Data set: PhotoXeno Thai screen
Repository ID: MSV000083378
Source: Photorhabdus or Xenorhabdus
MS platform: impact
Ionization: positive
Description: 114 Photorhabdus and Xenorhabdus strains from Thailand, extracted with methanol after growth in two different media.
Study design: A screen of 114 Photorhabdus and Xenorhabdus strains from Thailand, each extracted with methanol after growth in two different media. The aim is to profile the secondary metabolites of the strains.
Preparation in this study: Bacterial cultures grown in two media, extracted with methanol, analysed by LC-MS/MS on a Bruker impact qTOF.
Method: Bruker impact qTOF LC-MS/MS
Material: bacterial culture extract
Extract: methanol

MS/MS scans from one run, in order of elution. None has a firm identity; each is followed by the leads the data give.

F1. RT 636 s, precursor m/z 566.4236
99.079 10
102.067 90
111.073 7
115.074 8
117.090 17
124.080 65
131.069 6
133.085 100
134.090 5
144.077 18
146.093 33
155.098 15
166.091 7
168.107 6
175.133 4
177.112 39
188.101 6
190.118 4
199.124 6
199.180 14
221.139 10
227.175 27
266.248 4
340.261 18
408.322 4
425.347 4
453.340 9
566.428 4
C30H56N5O5+; most likely C30H55N5O5 as [M+H]+. No structure assigned. Likely class: Carboxylic acids and derivatives. This scan alone may not settle the call.
Peaks:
99.079 C6H11O+
102.067 C3H8N3O+
115.074 C6H11O2+
117.090 C6H13O2+
131.069 C6H11O3+
144.077 C5H10N3O2+
188.101 C7H14N3O3+
190.118 C7H16N3O3+
199.180 C11H23N2O+
227.175 C12H23N2O2+
340.261 C18H34N3O3+
566.428 precursor

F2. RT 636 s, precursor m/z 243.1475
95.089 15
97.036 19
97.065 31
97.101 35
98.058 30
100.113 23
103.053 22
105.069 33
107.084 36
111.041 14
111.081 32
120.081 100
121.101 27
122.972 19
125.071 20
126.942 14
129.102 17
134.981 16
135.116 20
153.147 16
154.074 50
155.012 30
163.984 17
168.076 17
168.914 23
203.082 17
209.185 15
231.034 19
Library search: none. No formula scored well. Small ions: 121.101 C9H13+, 100.113 C6H14N+, 97.101 C7H13+.

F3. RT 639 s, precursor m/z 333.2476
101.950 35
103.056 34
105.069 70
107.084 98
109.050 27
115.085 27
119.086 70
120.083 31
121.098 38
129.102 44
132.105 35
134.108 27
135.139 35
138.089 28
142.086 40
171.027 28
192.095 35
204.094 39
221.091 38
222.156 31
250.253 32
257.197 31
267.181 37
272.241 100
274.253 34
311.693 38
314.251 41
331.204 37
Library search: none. Formula candidates: C20H33N2O2+, score 0.09. Small ions: 115.085 C5H11N2O+.

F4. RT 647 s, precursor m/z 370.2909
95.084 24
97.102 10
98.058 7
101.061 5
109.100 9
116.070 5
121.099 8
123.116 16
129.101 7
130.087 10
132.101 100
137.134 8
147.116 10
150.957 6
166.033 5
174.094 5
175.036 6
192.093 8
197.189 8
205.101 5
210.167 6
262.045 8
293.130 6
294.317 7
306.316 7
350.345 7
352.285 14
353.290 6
Tentative composition C21H40NO4+.
Peaks:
95.084 C7H11+
97.102 C7H13+
98.058 C5H8NO+
101.061 C5H9O2+
109.100 C8H13+
116.070 C5H10NO2+
121.099 C9H13+
123.116 C9H15+
130.087 C6H12NO2+
132.101 C6H14NO2+
147.116 C11H15+
197.189 C13H25O+
352.285 C21H38NO3+ (H2O lost)

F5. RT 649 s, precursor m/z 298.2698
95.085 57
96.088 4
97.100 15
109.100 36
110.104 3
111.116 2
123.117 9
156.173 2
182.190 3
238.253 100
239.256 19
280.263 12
C18H36NO2+; most likely C18H35NO2 as [M+H]+. No structure assigned.
Peaks:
95.085 C7H11+
97.100 C7H13+
109.100 C8H13+
123.117 C9H15+
238.253 C16H32N+ (C2H4O2 lost)
280.263 C18H34NO+ (H2O lost)
Structure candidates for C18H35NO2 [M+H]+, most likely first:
CC(=O)NCCCCCCCC=CCCCCCCCO (in silico), p=0.12
C=CCCCCCCCCCCCC(O)C(C)NC(C)=O (in silico), p=0.03
not listed, p=0.85

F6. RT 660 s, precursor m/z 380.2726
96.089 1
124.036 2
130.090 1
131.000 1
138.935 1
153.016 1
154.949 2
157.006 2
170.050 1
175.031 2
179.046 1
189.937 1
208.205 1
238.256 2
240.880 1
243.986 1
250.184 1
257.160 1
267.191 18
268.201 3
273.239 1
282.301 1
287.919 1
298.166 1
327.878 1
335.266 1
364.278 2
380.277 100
Tentative composition C20H39NNaO4+. This ion alone may not settle the call.
Peaks:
124.036 C4H7NNaO2+
208.205 C14H26N+
267.191 C14H28NaO3+
273.239 C16H33O3+
380.277 precursor

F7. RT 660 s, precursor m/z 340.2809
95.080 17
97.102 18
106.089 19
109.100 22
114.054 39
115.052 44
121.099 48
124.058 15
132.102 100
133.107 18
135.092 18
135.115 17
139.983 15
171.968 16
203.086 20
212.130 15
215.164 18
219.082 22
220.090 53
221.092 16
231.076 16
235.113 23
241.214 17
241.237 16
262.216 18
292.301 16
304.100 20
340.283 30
Tentative composition C20H38NO3+. This scan alone may not settle the call. Much of the strong signal is not assigned to this ion.

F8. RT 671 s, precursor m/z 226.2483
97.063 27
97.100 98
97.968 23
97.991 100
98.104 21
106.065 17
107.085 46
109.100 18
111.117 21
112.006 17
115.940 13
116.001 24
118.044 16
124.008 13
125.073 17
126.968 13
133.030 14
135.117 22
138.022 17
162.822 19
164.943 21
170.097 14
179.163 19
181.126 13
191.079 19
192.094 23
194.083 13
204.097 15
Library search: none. No formula scored well.

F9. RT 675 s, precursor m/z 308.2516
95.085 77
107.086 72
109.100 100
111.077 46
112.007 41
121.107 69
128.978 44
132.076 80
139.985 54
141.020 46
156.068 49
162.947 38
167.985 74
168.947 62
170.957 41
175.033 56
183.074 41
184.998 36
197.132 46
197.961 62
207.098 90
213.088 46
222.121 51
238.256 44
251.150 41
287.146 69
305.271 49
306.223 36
Tentative composition C17H35NNaO2+. This ion alone may not settle the call.

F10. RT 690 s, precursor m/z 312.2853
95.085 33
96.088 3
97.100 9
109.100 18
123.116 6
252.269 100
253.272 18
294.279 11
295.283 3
Tentative composition C19H38NO2+. This scan alone may not settle the call.
Peaks:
95.085 C7H11+
97.100 C7H13+
109.100 C8H13+
123.116 C9H15+
252.269 C17H34N+ (C2H4O2 lost)
294.279 C19H36NO+ (H2O lost)

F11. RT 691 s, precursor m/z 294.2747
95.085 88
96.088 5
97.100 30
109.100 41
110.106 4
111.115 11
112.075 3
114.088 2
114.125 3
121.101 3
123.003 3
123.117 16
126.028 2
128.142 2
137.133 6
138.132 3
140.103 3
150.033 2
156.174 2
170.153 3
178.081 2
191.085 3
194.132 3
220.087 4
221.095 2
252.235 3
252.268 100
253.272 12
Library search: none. Formula candidates: C19H36NO+, score 0.47. Small ions: 111.115 C8H15+, 97.100 C7H13+.

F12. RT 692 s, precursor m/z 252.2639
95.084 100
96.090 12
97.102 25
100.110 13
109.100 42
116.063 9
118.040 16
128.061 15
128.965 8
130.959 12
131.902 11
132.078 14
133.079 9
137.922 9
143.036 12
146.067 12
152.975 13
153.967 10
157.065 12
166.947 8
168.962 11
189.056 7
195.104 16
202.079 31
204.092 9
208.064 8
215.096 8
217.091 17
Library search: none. No formula scored well. Small ions: 100.110 C6H14N+.

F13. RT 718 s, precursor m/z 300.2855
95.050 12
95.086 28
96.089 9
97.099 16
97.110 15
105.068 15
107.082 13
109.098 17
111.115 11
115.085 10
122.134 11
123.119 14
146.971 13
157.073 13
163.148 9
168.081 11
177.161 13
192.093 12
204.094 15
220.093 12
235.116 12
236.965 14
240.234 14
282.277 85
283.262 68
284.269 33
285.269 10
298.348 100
Composition C18H38NO2+; not identified further. Much of the strong signal is not assigned to this ion.

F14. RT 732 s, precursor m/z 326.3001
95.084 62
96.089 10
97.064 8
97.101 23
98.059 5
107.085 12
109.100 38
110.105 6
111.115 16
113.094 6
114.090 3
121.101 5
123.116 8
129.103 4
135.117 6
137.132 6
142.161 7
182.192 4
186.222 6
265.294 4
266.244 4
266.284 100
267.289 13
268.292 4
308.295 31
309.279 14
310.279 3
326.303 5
Tentative composition C20H40NO2+.
Peaks:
95.084 C7H11+
97.064 C6H9O+
97.101 C7H13+
98.059 C5H8NO+
107.085 C8H11+
109.100 C8H13+
111.115 C8H15+
113.094 C7H13O+
121.101 C9H13+
123.116 C9H15+
135.117 C10H15+
137.132 C10H17+
186.222 C12H28N+
266.284 C18H36N+ (C2H4O2 lost)
308.295 C20H38NO+ (H2O lost)
309.279 C20H37O2+ (NH3 lost)
326.303 precursor

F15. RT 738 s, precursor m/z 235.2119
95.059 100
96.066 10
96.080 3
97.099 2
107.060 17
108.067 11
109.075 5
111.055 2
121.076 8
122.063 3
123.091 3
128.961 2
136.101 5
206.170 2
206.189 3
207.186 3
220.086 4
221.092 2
C15H27N2+; most likely C15H26N2 as [M+H]+. No structure assigned.
Peaks:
95.059 C5H7N2+
107.060 C6H7N2+
109.075 C6H9N2+
121.076 C7H9N2+

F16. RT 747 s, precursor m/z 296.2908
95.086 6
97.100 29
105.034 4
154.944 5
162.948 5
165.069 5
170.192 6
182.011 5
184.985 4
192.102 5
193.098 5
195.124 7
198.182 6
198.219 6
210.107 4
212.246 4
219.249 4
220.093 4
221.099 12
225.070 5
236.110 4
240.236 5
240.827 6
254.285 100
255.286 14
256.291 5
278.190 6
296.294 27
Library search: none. Formula candidates: C19H38NO+, score 0.37. Small ions: 97.100 C7H13+, 95.086 C7H11+.

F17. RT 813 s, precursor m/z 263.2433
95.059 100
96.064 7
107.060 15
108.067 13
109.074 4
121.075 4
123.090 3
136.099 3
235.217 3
Tentative composition C17H31N2+. This scan alone may not settle the call.
Peaks:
95.059 C5H7N2+
107.060 C6H7N2+
121.075 C7H9N2+

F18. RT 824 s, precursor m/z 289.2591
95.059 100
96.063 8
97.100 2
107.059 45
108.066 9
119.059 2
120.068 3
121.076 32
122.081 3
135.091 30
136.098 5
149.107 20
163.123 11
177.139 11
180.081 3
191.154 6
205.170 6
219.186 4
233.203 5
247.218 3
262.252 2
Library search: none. Formula candidates: C19H33N2+, score 0.19.

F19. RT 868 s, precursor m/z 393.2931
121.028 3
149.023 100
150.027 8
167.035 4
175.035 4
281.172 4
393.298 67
C22H42NaO4+; most likely C22H42O4 as [M+Na]+. No structure assigned.
